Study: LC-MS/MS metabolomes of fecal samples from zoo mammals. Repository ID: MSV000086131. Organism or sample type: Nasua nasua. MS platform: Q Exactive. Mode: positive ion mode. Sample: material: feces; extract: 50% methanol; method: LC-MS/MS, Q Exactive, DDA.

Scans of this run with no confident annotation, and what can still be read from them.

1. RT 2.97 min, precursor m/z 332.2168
308.9014 4
268.0088 2
233.1495 5 C10H21N2O4+ (loss of C5H9NO)
228.1596 8 C12H22NO3+ (loss of C3H8N2O2)
222.0211 2
219.1340 2
201.1233 18 C9H17N2O3+ (loss of C6H13NO2)
193.1227 7 C12H17O2+ (loss of C3H13N3O3)
187.1433 8 C9H19N2O2+ (loss of C6H11NO3)
175.1121 4 C12H15O+ (loss of C3H15N3O4)
173.1285 100 C8H17N2O2+ (loss of C7H13NO3)
142.1225 2
132.1017 4
129.1023 4
128.1071 8 C7H14NO+
101.0709 6 C4H9N2O+
86.0964 17 C5H12N+
74.0601 6 C3H8NO+
72.0808 18 C4H10N+
70.0653 4
Interpretation: Likely formula C15H29N3O5 ([M+H]+, ion C15H30N3O5+).
Candidates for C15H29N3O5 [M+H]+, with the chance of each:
- Thr-Val-Leu, CC(C)CC(NC(=O)C(NC(=O)C(N)C(C)O)C(C)C)C(=O)O 20%
- Thr-Val-Ile, CCC(C)C(NC(=O)C(NC(=O)C(N)C(C)O)C(C)C)C(=O)O 14%
- not listed 66%

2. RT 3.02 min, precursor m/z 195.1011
195.1015 5 precursor
152.0706 2
149.0121 7
131.9742 5
131.0015 11
121.0647 100 C8H9O+ (loss of C3H6O2)
113.9636 14
112.9909 6
109.9586 6
Interpretation: Ion formula probably C11H15O3+. Another ion of the same compound would help confirm this.

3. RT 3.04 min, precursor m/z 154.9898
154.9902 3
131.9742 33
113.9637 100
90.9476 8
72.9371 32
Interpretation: Reads as inorganic or metal-containing ion.

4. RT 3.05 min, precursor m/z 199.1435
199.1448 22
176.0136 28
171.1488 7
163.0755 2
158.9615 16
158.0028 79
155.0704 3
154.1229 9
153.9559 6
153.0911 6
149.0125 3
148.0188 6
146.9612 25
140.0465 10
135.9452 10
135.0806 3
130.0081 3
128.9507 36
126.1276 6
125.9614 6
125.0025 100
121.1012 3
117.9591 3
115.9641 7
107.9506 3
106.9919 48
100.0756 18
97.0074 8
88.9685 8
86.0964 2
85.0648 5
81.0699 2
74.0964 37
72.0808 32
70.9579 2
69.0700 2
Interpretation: Ion formula probably C10H19N2O2+. A better scan would help confirm this. Much of the strong signal is not assigned to this ion.

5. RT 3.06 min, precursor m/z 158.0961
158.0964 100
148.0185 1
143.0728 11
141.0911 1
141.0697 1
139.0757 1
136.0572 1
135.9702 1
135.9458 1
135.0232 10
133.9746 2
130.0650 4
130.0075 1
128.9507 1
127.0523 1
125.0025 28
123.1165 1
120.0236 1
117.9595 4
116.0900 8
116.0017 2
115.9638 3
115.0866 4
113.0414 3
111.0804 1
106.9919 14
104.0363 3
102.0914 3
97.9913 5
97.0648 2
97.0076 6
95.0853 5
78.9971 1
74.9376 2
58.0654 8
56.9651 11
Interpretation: Ion formula C11H12N+; adduct and structure open. May be an in-source fragment.

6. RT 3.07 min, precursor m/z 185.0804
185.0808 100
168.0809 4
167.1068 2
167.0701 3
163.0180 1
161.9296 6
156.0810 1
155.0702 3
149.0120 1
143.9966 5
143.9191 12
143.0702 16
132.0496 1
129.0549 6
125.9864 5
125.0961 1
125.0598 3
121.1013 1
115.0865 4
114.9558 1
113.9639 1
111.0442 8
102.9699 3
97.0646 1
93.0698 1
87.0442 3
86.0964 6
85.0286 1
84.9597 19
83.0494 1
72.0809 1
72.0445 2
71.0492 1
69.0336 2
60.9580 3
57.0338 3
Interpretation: Precursor loses H2O to 167.0701, CH2O to 155.0702, C2H2O to 143.0702, C2H4O2 to 125.0598. Small ions: 155.0702 C8H11O3+, 143.0702 C7H11O3+, 129.0549 C6H9O3+, 125.0598 C7H9O2+, 115.0865 C5H11N2O+, 111.0442 C6H7O2+, 97.0646 C6H9O+, 93.0698 C7H9+, 87.0442 C4H7O2+, 85.0286 C4H5O2+, 83.0494 C5H7O+, 69.0336 C4H5O+, 57.0338 C3H5O+.

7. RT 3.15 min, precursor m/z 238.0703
210.1122 14
202.0497 13 C11H8NO3+ (loss of 2 H2O)
192.1016 27
192.0654 23 C10H10NO3+ (loss of CH2O2)
177.9921 17
174.0548 54 C10H8NO2+ (loss of CH2O2 + H2O)
167.9939 3
166.1226 4
164.1069 100
164.0705 15 C9H10NO2+ (loss of C2H2O3)
163.9764 4
150.0548 21 C8H8NO2+ (loss of C3H4O3)
149.9612 3
148.1120 24
148.0393 5 C8H6NO2+ (loss of C3H6O3)
146.0962 21
146.0599 43 C9H8NO+ (loss of C2H4O4)
136.1118 8
132.0806 3
126.0217 3
122.0599 34 C7H8NO+ (loss of C4H4O4)
120.0807 15 C8H10N+ (loss of C3H2O5)
120.0443 32 C7H6NO+ (loss of C4H6O4)
110.0599 6 C6H8NO+ (loss of C5H4O4)
108.0443 5 C6H6NO+ (loss of C5H6O4)
107.0490 5 C7H7O+ (loss of C4H5NO4)
101.0595 3
99.0075 7 C4H3O3+ (loss of C7H9NO2)
96.0807 4
94.0651 56 C6H8N+ (loss of C5H4O5)
90.0549 4
89.0232 3
85.0647 13 C5H9O+ (loss of C6H3NO4)
83.0490 8 C5H7O+ (loss of C6H5NO4)
82.0651 18 C5H8N+ (loss of C6H4O5)
67.0544 7 C5H7+ (loss of C6H5NO5)
Interpretation: Likely formula C11H11NO5 ([M+H]+, ion C11H12NO5+).
Candidates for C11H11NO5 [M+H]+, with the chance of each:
- O=CNc1ccccc1C(=O)CC(O)C(=O)O (in silico) 12%
- not listed 88%

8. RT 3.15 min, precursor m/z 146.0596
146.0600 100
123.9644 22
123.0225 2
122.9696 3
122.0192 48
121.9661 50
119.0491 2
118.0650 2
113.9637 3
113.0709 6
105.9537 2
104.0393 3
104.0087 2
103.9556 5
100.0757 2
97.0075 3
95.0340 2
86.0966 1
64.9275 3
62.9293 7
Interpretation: Ion formula probably C9H8NO+. May be an in-source fragment. Much of the strong signal is not assigned to this ion.

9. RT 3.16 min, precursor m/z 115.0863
115.0865 100 precursor
87.0916 14 C4H11N2+ (loss of CO)
58.0654 20 C3H8N+ (loss of C2H3NO)
56.0498 3 C3H6N+ (loss of C2H5NO)
Interpretation: [M+H]+ of C5H10N2O; best candidate, uncertain: 1,3-Dimethyl-2-imidazolidinone, CN1CCN(C)C1=O.
Candidates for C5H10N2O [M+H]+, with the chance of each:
- 1,3-Dimethyl-2-imidazolidinone, CN1CCN(C)C1=O 68%
- 1-methylpiperazin-2-one, CN1CCNCC1=O 7%
- not listed 25%

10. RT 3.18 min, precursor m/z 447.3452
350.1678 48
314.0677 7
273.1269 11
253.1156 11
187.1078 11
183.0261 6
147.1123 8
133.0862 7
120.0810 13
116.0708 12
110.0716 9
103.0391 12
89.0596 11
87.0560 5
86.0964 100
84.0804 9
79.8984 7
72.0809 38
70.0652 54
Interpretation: Small ions: 147.1123 C6H15N2O2+, 133.0862 C6H13O3+, 120.0810 C8H10N+, 116.0708 C5H10NO2+, 110.0716 C5H8N3+, 103.0391 C4H7O3+, 89.0596 C4H9O2+, 86.0964 C5H12N+, 84.0804 C5H10N+, 72.0809 C4H10N+, 70.0652 C4H8N+.

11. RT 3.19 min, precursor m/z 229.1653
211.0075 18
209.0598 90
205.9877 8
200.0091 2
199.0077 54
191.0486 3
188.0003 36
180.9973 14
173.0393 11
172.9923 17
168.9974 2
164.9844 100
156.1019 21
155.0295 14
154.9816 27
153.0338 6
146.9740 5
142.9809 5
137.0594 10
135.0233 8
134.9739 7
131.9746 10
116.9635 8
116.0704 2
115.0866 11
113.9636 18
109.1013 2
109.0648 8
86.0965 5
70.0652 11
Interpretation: Ion formula probably C10H21N4O2+. The call may need more than this one scan. Much of the strong signal is not assigned to this ion.

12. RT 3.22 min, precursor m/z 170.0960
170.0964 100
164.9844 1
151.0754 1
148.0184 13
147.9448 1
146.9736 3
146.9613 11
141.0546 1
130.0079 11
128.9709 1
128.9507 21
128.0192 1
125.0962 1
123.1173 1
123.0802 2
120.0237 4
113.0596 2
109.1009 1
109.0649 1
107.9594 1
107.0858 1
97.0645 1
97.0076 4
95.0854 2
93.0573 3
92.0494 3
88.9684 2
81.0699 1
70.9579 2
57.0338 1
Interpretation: Ion formula probably C12H12N+.

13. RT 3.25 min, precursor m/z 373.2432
355.2319 7
242.1493 9 C11H20N3O3+ (loss of C6H13NO2)
225.1225 3
224.1391 18 C11H18N3O2+ (loss of C6H15NO3)
214.1549 16 C10H20N3O2+ (loss of C7H13NO3)
197.1284 35 C10H17N2O2+ (loss of C7H16N2O3)
196.1443 44 C10H18N3O+ (loss of C7H15NO4)
157.1333 2
132.1019 37 C6H14NO2+
131.1180 5 C6H15N2O+
129.1019 2
129.0659 6 C5H9N2O2+
126.0218 2
101.0708 6 C4H9N2O+
86.0963 100 C5H12N+
84.0806 3
84.0445 3
83.0604 3
72.0807 2
70.0653 3
Interpretation: [M+H]+ of C17H32N4O5; a weak lead is Gln-Leu-Ile, CCC(C)C(NC(=O)C(CC(C)C)NC(=O)C(N)CCC(N)=O)C(=O)O or something close to it.

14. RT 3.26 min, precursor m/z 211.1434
211.1439 100 precursor
194.1174 2 C11H16NO2+ (loss of NH3)
193.0691 1
192.0655 5
183.1491 15 C10H19N2O+ (loss of CO)
175.0587 2
174.0549 8
170.0966 1
169.9898 9
166.1225 1 C10H16NO+ (loss of CH3NO)
165.0745 1
164.9848 2
164.0705 3
155.1541 4 C9H19N2+ (loss of C2O2)
154.0735 1
151.0585 1
150.0549 4
147.0632 2
146.9737 8
146.0599 8
138.1274 3 C9H16N+ (loss of C2H3NO2)
128.9509 1
121.0477 2
120.0443 10
114.0913 3 C6H12NO+ (loss of C5H7NO)
113.9637 1
111.9844 1
104.0495 1
99.0077 2
95.0684 4
94.0651 23 C6H8N+ (loss of C5H11NO2)
89.0232 2
86.0964 5 C5H12N+ (loss of C6H7NO2)
71.0129 1
70.0652 31 C4H8N+ (loss of C7H11NO2)
Interpretation: [M+H]+ of C11H18N2O2; a weak lead is Cyclo(proline-leucine), CC(C)CC1NC(=O)C2CCCN2C1=O or something close to it. Likely class: Carboxylic acids and derivatives.
Candidates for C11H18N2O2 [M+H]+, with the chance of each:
- Cyclo(proline-leucine), CC(C)CC1NC(=O)C2CCCN2C1=O 38%
- not listed 62%

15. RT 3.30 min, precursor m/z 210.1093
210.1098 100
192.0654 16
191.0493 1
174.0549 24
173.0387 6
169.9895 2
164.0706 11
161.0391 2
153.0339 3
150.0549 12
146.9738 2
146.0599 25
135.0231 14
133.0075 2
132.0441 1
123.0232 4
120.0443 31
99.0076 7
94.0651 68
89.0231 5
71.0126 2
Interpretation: Ion formula C9H17NNaO3+; adduct and structure open. Another ion of the same compound would help confirm this.

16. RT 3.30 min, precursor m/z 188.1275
171.1021 2
170.1174 100 C9H16NO2+ (loss of H2O)
164.9844 10
153.0909 22 C9H13O2+ (loss of H2O + NH3)
152.1069 16 C9H14NO+ (loss of 2 H2O)
142.1226 21 C8H16NO+ (loss of CH2O2)
135.0803 23 C9H11O+ (loss of 2 H2O + NH3)
125.0960 29 C8H13O+ (loss of CH5NO2)
124.1120 8 C8H14N+ (loss of CH2O2 + H2O)
113.9637 2
107.0854 24 C8H11+ (loss of CH7NO3)
97.1011 16 C7H13+ (loss of C2H5NO3)
93.0699 4
83.0855 6 C6H11+ (loss of C3H7NO3)
79.0541 3
67.0544 3
55.0544 3
Interpretation: [M+H]+ of C9H17NO3; best candidate, uncertain: 9-amino-9-oxononanoic acid, NC(=O)CCCCCCCC(=O)O.
Candidates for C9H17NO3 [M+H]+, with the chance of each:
- 9-amino-9-oxononanoic acid, NC(=O)CCCCCCCC(=O)O 53%
- 8-amino-7-oxononanoic acid, CC(N)C(=O)CCCCCC(=O)O 7%
- 8-amino-2-methyl-8-oxooctanoic acid, CC(CCCCCC(N)=O)C(=O)O 5%
- not listed 35%
